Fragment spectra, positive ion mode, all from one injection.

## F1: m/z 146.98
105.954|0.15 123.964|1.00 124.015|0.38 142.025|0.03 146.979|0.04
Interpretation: Likely inorganic or metal-containing ion. This scan alone may not settle the call. Retention 288 s.

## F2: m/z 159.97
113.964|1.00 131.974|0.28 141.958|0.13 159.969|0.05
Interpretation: No confident formula. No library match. Retention 288 s.

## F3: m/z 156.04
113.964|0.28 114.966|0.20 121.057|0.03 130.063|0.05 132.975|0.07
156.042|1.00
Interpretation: Likely inorganic or metal-containing ion. Retention 288 s.

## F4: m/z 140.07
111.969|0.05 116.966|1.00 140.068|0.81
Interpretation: Likely inorganic or metal-containing ion. Retention 289 s.

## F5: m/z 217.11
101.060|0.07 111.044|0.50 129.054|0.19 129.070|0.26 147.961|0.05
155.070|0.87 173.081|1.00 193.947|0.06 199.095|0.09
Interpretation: No confident formula. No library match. Retention 290 s.

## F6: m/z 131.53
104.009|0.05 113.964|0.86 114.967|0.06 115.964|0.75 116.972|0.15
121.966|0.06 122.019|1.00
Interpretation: Likely inorganic or metal-containing ion. Retention 291 s.

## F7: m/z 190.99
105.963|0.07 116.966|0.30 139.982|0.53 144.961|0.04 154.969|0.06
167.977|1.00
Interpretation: Likely inorganic or metal-containing ion. Retention 291 s.

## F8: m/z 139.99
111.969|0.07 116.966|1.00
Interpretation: Likely inorganic or metal-containing ion. Retention 291 s.

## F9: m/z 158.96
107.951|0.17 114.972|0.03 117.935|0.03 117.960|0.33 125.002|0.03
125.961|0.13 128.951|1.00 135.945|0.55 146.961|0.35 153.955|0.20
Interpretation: Likely inorganic or metal-containing ion. Retention 292 s.

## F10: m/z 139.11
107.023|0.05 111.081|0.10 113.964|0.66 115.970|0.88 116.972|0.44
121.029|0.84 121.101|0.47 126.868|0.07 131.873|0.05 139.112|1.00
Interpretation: Small ions: 121.101 C9H13+. No confident formula. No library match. Retention 292 s.

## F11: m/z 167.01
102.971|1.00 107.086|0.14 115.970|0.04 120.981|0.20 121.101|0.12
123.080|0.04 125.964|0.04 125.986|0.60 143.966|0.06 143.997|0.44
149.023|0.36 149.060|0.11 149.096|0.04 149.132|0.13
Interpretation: Likely calcium adduct ion: CaC3H8N2O2Na+. Retention 293 s.

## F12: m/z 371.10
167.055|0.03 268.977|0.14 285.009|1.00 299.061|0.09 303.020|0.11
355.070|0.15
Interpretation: Likely siloxane background ion. Retention 293 s.

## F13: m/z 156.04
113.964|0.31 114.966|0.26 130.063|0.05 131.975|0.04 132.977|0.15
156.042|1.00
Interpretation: Likely inorganic or metal-containing ion. Retention 294 s.

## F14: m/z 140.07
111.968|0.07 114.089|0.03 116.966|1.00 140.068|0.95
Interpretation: Likely inorganic or metal-containing ion. Retention 295 s.

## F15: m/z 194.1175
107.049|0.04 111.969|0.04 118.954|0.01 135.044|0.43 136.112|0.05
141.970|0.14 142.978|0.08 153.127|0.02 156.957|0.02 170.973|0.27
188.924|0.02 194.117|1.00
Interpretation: Small ions: 136.112 C9H14N+, 107.049 C7H7O+. No confident formula. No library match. Retention 296 s.

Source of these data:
Mass spectrometer: qExactive
Study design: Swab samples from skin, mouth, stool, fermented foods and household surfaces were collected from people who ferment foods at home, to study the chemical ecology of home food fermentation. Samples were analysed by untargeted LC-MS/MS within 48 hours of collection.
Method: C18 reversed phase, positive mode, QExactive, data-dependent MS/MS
Run type: blank
Title: Fermentation Festival Samples GNPS
